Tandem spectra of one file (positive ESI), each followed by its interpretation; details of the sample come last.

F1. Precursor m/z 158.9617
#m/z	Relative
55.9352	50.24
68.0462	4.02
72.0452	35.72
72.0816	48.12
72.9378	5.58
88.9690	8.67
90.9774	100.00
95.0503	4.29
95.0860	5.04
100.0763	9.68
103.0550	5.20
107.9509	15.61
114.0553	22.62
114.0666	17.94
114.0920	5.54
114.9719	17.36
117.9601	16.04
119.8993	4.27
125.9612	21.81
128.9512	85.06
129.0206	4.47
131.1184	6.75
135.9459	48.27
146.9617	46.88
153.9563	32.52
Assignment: Likely inorganic or metal-containing ion. tR 23.5 min.

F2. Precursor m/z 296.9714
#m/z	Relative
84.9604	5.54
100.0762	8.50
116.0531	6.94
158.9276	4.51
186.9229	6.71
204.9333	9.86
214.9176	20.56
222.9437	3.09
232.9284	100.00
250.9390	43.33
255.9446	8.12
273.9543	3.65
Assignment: Likely inorganic or metal-containing ion. tR 23.5 min.

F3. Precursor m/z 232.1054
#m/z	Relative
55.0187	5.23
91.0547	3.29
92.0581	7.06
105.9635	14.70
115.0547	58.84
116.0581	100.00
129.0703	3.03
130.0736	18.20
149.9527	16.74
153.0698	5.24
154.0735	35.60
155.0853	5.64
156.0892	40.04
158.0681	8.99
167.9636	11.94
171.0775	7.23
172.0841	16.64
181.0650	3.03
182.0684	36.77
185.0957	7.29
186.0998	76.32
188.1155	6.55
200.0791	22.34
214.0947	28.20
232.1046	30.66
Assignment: Composition C14H15O3+; not identified further. The selected precursor is its M+1 isotope peak. tR 23.6 min.

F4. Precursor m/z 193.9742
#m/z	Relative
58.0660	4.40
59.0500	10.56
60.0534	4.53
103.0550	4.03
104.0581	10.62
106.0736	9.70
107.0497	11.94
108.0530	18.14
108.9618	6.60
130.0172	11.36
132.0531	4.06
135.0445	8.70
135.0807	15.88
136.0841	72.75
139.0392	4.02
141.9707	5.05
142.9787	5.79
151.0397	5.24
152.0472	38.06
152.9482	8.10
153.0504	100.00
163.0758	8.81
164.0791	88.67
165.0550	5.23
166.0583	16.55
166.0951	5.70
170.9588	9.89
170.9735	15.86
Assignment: No formula scored well. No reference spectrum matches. tR 23.6 min.

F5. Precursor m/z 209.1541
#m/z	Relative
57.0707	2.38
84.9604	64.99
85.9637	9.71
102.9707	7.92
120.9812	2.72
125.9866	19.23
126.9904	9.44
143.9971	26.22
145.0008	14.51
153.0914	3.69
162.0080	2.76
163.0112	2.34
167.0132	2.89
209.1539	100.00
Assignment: Best ion formula, uncertain: C13H21O2+. This spectrum alone may not be enough to confirm it. Much of the strong signal is not assigned to this ion. tR 23.6 min.

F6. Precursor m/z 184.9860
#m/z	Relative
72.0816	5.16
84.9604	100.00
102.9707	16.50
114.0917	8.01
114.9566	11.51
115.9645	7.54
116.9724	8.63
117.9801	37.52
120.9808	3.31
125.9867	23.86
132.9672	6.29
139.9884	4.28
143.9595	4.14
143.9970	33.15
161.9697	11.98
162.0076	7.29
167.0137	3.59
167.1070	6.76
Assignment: Likely inorganic or metal-containing ion. tR 23.6 min.

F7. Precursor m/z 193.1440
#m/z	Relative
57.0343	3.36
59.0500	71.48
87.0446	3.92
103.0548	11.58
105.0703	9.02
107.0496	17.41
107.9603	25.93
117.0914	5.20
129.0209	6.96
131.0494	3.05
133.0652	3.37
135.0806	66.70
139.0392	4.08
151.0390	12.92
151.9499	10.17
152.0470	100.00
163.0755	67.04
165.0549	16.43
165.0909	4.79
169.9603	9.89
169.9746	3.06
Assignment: Best ion formula, uncertain: C9H21O4+. This spectrum alone may not be enough to confirm it. Much of the strong signal is not assigned to this ion. tR 23.7 min.

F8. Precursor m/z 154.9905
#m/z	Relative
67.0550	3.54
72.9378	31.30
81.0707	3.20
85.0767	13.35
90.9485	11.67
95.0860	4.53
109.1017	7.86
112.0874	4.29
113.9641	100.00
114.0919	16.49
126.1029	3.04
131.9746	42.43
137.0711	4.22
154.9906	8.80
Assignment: Reads as iron adduct ion (FeC4H7N2O+). tR 23.7 min.

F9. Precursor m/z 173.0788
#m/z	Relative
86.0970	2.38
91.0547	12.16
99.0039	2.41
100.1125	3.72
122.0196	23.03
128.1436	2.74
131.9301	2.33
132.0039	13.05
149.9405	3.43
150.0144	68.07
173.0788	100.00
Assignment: Composition C6H14NaO4+; not identified further. Another ion of the same compound would help confirm this. Much of the strong signal is not assigned to this ion. tR 23.7 min.

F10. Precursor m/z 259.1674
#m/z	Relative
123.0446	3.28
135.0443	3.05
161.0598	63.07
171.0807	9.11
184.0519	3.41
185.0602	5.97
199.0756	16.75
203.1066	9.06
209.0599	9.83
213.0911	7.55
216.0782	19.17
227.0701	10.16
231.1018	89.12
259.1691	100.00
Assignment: Best ion formula, uncertain: C15H24NaO2+. Another ion of the same compound would help confirm this. tR 23.8 min.

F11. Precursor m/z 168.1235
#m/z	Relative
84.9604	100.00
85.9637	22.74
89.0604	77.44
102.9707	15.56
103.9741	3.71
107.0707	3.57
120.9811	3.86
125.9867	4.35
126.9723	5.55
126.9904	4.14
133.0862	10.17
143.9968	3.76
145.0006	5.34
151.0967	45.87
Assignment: Likely formula C6H14O4 ([M+NH4]+, ion C6H18NO4+). Much of the strong signal is not assigned to this ion. tR 23.8 min.

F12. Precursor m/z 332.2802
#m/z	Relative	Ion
57.0708	4.71	C4H9+
59.0500	3.89
69.0707	7.15	C5H9+
83.0862	15.23	C6H11+
93.0705	7.97	C7H9+
95.0862	35.45	C7H11+
97.0654	6.72	C6H9O+
98.9845	6.83
107.0708	3.79
107.0860	20.09	C8H11+
109.1017	23.36	C8H13+
121.1015	22.29	C9H13+
125.0964	4.03	C8H13O+
135.1171	100.00	C10H15+
149.1326	9.56	C11H17+
151.1483	4.02	C11H19+
153.1276	27.56	C10H17O+
191.1797	89.16
209.1900	10.03
297.2428	4.00	C18H33O3+ loss of H2O + NH3
Assignment: Likely formula C18H34O4 ([M+NH4]+, ion C18H38NO4+). tR 23.8 min.
Chance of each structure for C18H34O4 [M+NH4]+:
CC(C)CC(C)(C#CC(C)(CC(C)C)OCCO)OCCO: 0.29
not listed: 0.71

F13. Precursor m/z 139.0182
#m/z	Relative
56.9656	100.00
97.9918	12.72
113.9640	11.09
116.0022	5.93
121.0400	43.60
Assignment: Reads as calcium adduct ion (CaC4H7N2O+). tR 24.0 min.

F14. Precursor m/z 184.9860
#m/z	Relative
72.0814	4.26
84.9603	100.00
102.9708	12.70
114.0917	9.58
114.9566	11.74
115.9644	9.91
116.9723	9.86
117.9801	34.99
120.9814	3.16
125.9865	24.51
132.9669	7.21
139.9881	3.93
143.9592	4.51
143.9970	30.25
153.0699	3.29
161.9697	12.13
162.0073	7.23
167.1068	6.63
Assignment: Likely inorganic or metal-containing ion. tR 24.0 min.

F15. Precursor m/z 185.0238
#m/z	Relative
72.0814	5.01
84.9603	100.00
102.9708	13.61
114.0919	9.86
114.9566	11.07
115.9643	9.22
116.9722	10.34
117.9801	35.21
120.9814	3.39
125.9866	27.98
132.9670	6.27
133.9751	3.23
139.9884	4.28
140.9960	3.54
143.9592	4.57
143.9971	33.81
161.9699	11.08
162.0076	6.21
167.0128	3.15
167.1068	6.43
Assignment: Likely inorganic or metal-containing ion. tR 24.1 min.

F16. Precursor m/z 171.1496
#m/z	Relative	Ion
72.0452	23.60	C3H6NO+ loss of C6H13N
72.0815	3.67	C4H10N+ loss of C5H9NO
83.0864	6.09	C6H11+ loss of C3H8N2O
88.9533	39.43
89.0716	54.20	C3H9N2O+ loss of C6H10
97.0083	2.78
101.0606	4.25
106.9638	5.90
111.0445	3.46
129.9797	2.40
130.0083	3.94
148.0186	4.81
153.0913	2.66
171.1495	100.00	C9H19N2O+ (precursor)
Assignment: Tentatively 3-Cyclohexyl-1,1-dimethylurea, CN(C)C(=O)NC1CCCCC1 (C9H18N2O, [M+H]+). tR 24.2 min.
Chance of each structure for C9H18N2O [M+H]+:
3-Cyclohexyl-1,1-dimethylurea, CN(C)C(=O)NC1CCCCC1: 0.52
not listed: 0.48

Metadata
Species: Piper sarmentosum
MS platform: Q Exactive
Study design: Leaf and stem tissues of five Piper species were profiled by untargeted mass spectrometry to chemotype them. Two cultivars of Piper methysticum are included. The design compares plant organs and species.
Sample: material: stem
Project: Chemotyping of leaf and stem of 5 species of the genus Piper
Tags: piper
Accession: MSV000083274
